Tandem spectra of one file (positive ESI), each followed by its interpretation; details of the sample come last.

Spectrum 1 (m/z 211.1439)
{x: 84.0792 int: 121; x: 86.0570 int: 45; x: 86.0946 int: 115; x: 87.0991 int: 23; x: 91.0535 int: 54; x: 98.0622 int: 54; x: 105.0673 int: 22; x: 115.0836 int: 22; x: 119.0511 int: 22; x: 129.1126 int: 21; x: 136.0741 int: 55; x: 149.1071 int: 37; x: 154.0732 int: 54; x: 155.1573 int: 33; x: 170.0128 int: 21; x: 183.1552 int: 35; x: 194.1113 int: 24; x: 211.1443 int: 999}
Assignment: The ion is C11H19N2O2+. Retention 121 s.

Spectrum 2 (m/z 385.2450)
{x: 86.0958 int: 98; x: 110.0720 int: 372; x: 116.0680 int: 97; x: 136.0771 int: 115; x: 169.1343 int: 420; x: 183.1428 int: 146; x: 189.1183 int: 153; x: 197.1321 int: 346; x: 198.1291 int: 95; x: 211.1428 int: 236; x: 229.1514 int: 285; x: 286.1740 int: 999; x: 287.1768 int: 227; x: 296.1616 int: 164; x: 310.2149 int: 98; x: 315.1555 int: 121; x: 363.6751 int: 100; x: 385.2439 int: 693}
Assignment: Ion formula probably C18H33N4O5+. Confidence 0.58. Retention 121 s.
Peak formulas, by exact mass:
- 86.0958: C5H12N+
- 197.1321: C15H17+
- 211.1428: C11H19N2O2+
- 286.1740: C13H24N3O4+ (C5H9NO lost)
- 385.2439: C18H33N4O5+ precursor

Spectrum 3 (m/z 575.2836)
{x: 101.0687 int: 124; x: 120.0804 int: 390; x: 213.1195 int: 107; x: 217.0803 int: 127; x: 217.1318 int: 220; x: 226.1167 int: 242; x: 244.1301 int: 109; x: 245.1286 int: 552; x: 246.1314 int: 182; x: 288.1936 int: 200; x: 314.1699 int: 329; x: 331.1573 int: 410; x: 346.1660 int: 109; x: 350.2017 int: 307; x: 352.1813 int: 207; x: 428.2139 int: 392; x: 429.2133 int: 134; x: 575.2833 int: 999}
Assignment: Tentatively NC(=O)CCC(NC(=O)C1CCCN1C(=O)C1CCCN1C(=O)C(N)Cc1ccccc1)C(=O)NC(CO)C(=O)O or a related isomer (C27H38N6O8, [M+H]+). This scan alone may not settle the call. Confidence 0.68. Retention 123 s.
Peak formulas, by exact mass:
- 213.1195: C5H17N4O5+
- 217.0803: C8H13N2O5+
- 217.1318: C13H17N2O+
- 226.1167: C10H16N3O3+
- 245.1286: C14H17N2O2+
- 288.1936: C18H26NO2+
- 314.1699: C14H24N3O5+
- 350.2017: C13H28N5O6+
- 429.2133: C22H29N4O5+
- 575.2833: C27H39N6O8+ precursor
Ranked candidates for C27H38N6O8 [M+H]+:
- NC(=O)CCC(NC(=O)C1CCCN1C(=O)C1CCCN1C(=O)C(N)Cc1ccccc1)C(=O)NC(CO)C(=O)O 68%
- something else 32%

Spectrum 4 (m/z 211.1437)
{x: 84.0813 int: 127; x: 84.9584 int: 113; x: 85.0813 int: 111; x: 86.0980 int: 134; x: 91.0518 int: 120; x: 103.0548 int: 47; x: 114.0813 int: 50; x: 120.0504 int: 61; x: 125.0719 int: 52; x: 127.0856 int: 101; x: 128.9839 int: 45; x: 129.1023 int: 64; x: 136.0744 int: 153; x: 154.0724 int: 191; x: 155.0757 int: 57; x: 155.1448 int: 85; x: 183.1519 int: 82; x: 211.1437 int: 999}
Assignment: C11H19N2O2+; most likely C11H18N2O2 as [M+H]+. No structure assigned. Retention 124 s.

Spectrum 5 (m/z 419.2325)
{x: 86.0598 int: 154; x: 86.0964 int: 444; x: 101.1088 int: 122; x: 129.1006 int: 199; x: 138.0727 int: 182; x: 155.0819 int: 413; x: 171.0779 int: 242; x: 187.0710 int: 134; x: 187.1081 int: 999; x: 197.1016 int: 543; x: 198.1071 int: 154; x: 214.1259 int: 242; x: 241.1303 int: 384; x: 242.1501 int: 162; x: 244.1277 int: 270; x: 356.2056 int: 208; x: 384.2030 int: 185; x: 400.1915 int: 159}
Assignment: By mass alone: 86.0964 C5H12N+, 86.0598 C4H8NO+. Possible markers: 86.0964 (leucine or isoleucine immonium). Retention 124 s.

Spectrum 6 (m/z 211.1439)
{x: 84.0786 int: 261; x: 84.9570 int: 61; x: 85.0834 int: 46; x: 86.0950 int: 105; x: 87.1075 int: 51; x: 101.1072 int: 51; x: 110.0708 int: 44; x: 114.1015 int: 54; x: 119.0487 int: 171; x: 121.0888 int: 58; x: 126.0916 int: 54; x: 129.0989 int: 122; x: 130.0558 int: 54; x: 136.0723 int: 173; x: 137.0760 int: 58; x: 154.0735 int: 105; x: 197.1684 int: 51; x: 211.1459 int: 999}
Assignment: By mass alone: 126.0916 C7H12NO+, 101.1072 C5H13N2+, 86.0950 C5H12N+. Possible markers: 86.0950 (leucine or isoleucine immonium). Retention 125 s.

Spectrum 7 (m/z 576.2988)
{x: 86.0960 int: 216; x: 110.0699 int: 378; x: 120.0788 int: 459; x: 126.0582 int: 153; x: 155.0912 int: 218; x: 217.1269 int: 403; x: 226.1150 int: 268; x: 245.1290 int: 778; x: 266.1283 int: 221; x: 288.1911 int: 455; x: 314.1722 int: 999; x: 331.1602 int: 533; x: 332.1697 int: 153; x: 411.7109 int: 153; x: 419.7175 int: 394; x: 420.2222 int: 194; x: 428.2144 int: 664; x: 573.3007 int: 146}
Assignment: Ion formula probably C28H42N5O8+. This scan alone may not settle the call. Confidence 0.71. Retention 125 s.
Peak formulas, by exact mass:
- 86.0960: C5H12N+
- 110.0699: C5H8N3+
- 155.0912: C6H11N4O+
- 245.1290: C14H17N2O2+
- 266.1283: C16H16N3O+
- 288.1911: C13H26N3O4+
- 331.1602: C13H23N4O6+
- 420.2222: C20H30N5O5+

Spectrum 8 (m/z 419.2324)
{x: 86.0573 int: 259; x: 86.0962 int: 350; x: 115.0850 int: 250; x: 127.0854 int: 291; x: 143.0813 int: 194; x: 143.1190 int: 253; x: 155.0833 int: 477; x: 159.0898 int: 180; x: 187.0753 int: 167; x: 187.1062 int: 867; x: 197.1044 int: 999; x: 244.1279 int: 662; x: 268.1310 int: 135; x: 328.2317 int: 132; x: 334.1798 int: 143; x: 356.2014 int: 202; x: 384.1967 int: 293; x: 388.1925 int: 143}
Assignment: By mass alone: 115.0850 C5H11N2O+, 86.0962 C5H12N+. Possible markers: 86.0962 (leucine or isoleucine immonium). Retention 125 s.

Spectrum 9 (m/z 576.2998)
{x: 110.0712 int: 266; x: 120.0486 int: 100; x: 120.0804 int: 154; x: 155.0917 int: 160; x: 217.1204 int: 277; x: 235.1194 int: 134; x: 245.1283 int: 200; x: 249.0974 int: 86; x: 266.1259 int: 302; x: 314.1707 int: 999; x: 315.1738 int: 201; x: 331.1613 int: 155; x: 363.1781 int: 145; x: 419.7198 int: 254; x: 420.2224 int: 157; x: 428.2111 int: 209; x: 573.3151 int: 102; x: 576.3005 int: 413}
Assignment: Ion formula probably C28H42N5O8+. This scan alone may not settle the call. Confidence 0.62. Retention 127 s.
Peak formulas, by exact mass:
- 110.0712: C5H8N3+
- 155.0917: C6H11N4O+
- 217.1204: C14H17O2+
- 245.1283: C14H17N2O2+
- 266.1259: C16H16N3O+
- 314.1707: C14H24N3O5+
- 363.1781: C20H27O6+
- 420.2224: C20H30N5O5+
- 428.2111: C18H30N5O7+
- 576.3005: C28H42N5O8+ precursor

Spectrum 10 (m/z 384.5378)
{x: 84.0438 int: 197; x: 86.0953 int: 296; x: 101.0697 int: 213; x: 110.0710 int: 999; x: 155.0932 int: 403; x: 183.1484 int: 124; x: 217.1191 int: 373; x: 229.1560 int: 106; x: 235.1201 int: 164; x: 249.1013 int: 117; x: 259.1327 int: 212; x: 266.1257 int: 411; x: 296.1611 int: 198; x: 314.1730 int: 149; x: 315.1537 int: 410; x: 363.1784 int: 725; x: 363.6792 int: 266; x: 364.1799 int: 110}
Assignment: By mass alone: 101.0697 C4H9N2O+, 86.0953 C5H12N+, 84.0438 C4H6NO+. Possible markers: 86.0953 (leucine or isoleucine immonium), 84.0438 (glutamate or glutamine fragment). Retention 129 s.

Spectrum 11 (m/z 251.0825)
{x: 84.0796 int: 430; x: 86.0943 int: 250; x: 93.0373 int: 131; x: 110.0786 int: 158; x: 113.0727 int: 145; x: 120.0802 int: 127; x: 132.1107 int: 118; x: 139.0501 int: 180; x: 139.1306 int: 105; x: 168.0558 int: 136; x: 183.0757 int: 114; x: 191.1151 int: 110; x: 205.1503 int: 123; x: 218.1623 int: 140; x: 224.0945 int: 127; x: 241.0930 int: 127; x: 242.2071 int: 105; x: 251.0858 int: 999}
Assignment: By mass alone: 84.0796 C5H10N+. Possible markers: 84.0796 (lysine or pipecolate immonium). Retention 129 s.

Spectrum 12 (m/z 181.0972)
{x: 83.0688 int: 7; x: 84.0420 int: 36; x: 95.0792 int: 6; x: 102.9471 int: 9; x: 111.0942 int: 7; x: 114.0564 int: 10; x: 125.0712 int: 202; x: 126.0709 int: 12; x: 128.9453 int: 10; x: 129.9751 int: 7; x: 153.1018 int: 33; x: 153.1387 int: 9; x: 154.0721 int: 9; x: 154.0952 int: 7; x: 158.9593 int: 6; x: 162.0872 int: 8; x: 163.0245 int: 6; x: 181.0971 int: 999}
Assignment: The ion is C9H13N2O2+. This scan alone may not settle the call. Confidence 0.97. Retention 130 s.
Peak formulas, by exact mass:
- 125.0712: C6H9N2O+ (C3H4O lost)
- 153.1018: C8H13N2O+ (CO lost)
- 181.0971: C9H13N2O2+ precursor

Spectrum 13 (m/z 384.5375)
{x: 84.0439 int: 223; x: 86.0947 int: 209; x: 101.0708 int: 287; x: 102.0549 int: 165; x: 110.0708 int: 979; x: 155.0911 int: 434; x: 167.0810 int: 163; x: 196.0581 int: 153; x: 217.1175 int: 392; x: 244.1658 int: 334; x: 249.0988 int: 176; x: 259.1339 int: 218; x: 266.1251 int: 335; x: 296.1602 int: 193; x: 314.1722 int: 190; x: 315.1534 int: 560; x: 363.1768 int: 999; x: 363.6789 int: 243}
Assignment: By mass alone: 102.0549 C4H8NO2+, 101.0708 C4H9N2O+, 84.0439 C4H6NO+. Possible markers: 84.0439 (glutamate or glutamine fragment). Retention 130 s.

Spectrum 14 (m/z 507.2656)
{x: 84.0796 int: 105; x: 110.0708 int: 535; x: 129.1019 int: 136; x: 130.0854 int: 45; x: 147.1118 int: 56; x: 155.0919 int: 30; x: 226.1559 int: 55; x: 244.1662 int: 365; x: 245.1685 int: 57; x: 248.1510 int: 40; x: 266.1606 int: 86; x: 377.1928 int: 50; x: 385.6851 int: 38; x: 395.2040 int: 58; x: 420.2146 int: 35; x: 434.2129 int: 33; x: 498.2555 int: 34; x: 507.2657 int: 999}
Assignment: By mass alone: 147.1118 C6H15N2O2+, 84.0796 C5H10N+. Possible markers: 84.0796 (lysine or pipecolate immonium). Retention 131 s.

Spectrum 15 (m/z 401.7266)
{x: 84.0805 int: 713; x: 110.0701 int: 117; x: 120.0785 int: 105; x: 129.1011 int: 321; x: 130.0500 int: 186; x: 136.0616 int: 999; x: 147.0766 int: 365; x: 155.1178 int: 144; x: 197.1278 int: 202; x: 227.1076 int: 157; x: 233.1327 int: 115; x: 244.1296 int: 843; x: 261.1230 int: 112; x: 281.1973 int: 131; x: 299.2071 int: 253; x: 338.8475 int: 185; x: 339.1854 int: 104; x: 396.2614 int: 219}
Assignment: By mass alone: 155.1178 C8H15N2O+, 130.0500 C5H8NO3+, 84.0805 C5H10N+. Possible markers: 84.0805 (lysine or pipecolate immonium). Retention 133 s.

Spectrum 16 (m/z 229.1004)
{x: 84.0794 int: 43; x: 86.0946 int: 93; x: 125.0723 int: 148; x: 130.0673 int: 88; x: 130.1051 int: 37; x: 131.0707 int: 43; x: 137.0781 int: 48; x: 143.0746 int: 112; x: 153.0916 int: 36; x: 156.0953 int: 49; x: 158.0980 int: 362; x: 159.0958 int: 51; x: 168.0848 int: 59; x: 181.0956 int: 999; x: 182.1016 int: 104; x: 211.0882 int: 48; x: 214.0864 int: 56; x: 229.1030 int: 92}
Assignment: Tentatively cyclo(methionylpropyl), CSCCC1NC(=O)C2CCCN2C1=O or a related isomer (C10H16N2O2S, [M+H]+). Likely class: Carboxylic acids and derivatives. Confidence 0.59. Retention 133 s.
Peak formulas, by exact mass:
- 84.0794: C5H10N+
- 130.0673: C6H12NS+ (C4H5NO2 lost)
- 158.0980: C8H16NS+ (C2HNO2 lost)
- 181.0956: C9H13N2O2+ (CH4S lost)
- 211.0882: C10H15N2OS+ (H2O lost)
Ranked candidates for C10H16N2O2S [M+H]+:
- cyclo(methionylpropyl), CSCCC1NC(=O)C2CCCN2C1=O 59%
- something else 41%

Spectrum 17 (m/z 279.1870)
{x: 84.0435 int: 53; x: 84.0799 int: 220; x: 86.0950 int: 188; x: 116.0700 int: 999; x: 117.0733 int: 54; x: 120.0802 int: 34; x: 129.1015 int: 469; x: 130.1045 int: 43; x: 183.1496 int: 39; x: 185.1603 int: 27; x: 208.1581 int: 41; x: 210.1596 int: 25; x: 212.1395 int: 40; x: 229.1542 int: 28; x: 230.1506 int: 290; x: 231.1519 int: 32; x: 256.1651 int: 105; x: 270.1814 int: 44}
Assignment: Ion formula probably C19H23N2+. This scan alone may not settle the call. Much of the strong signal is not assigned to this ion. Retention 133 s.

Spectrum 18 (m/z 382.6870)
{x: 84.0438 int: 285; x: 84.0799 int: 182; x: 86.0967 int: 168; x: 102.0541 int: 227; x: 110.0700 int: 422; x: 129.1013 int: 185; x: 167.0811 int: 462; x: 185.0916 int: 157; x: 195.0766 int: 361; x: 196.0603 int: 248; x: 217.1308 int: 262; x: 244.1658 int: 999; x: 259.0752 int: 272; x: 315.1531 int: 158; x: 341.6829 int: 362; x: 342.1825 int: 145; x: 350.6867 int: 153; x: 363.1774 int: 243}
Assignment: By mass alone: 102.0541 C4H8NO2+, 86.0967 C5H12N+, 84.0799 C5H10N+, 84.0438 C4H6NO+. Possible markers: 86.0967 (leucine or isoleucine immonium), 84.0799 (lysine or pipecolate immonium), 84.0438 (glutamate or glutamine fragment). Retention 133 s.

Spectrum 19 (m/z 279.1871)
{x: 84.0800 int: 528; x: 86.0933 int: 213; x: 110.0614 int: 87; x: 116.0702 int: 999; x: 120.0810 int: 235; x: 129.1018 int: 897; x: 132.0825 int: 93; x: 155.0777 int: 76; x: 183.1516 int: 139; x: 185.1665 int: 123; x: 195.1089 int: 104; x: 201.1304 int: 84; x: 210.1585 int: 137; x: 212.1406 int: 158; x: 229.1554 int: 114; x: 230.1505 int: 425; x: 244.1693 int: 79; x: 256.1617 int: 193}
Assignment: Ion formula probably C19H23N2+. This scan alone may not settle the call. Much of the strong signal is not assigned to this ion. Retention 134 s.

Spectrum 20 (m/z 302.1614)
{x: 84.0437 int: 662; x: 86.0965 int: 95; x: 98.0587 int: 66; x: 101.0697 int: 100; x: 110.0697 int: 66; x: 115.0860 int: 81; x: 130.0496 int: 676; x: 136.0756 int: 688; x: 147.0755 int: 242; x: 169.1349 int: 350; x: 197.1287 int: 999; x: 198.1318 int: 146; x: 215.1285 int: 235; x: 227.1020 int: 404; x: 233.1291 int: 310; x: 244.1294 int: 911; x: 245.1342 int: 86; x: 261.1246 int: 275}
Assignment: By mass alone: 130.0496 C5H8NO3+, 115.0860 C5H11N2O+, 101.0697 C4H9N2O+, 86.0965 C5H12N+, 84.0437 C4H6NO+. Possible markers: 84.0437 (glutamate or glutamine fragment). Tentative formulas, best first: C15H20N5O2+ 0.11. Retention 135 s.

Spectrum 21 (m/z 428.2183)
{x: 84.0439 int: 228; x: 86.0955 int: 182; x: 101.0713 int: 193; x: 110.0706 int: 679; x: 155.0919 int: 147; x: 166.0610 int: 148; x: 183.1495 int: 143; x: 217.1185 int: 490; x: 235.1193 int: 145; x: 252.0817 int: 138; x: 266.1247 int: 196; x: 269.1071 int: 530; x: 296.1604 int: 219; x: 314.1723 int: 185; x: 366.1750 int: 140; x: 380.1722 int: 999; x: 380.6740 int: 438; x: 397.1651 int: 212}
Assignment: By mass alone: 101.0713 C4H9N2O+, 86.0955 C5H12N+, 84.0439 C4H6NO+. Possible markers: 86.0955 (leucine or isoleucine immonium), 84.0439 (glutamate or glutamine fragment). Retention 135 s.

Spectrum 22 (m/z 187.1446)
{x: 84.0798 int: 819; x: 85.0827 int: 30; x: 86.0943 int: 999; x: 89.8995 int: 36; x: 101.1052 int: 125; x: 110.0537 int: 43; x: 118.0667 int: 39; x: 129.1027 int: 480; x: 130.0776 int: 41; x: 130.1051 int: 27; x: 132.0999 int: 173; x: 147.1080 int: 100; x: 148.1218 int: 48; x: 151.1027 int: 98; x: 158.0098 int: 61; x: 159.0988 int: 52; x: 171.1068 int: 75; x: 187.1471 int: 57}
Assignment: The ion is C9H19N2O2+. This scan alone may not settle the call. Much of the strong signal is not assigned to this ion. Retention 135 s.

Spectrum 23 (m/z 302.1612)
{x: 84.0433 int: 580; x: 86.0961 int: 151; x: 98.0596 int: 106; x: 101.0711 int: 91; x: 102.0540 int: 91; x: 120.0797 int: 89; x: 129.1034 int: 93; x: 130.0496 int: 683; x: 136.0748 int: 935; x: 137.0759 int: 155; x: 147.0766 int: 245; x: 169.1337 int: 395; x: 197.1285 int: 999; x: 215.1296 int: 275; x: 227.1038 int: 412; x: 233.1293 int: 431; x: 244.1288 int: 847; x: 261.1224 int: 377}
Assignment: By mass alone: 169.1337 C9H17N2O+, 130.0496 C5H8NO3+, 102.0540 C4H8NO2+, 101.0711 C4H9N2O+, 86.0961 C5H12N+. Possible markers: 86.0961 (leucine or isoleucine immonium). Retention 136 s.

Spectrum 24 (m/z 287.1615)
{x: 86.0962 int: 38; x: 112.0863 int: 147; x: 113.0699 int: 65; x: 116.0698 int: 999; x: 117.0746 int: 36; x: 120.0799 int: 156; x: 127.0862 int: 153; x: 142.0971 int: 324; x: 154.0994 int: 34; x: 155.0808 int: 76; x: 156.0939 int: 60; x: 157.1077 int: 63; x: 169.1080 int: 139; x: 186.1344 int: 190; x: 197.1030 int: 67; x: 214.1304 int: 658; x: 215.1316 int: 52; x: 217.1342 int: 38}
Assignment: By mass alone: 116.0698 C5H10NO2+. Retention 141 s.

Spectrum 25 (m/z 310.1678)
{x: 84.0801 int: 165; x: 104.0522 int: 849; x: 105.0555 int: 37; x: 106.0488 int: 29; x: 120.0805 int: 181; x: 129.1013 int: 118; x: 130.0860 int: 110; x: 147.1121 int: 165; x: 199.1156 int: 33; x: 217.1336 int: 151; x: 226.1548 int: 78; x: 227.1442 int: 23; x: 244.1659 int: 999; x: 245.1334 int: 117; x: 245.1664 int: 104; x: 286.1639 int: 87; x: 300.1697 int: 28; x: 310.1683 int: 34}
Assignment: By mass alone: 84.0801 C5H10N+. Possible markers: 84.0801 (lysine or pipecolate immonium). Tentative formulas, best first: C13H28NO5S+ 0.16. Retention 142 s.

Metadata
Organism listed for the study: Homo sapiens
Instrument: maXis
Preparation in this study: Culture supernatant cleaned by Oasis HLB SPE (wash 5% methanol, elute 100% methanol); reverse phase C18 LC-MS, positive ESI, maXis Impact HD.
Medium: brain heart infusion broth
Strain: Gardnerella vaginalis JCP8017B
Setting: anaerobic
Material: culture supernatant
Method: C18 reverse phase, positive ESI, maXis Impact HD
Extract: SPE, 100% methanol elution
Dataset: HMP cultures full set
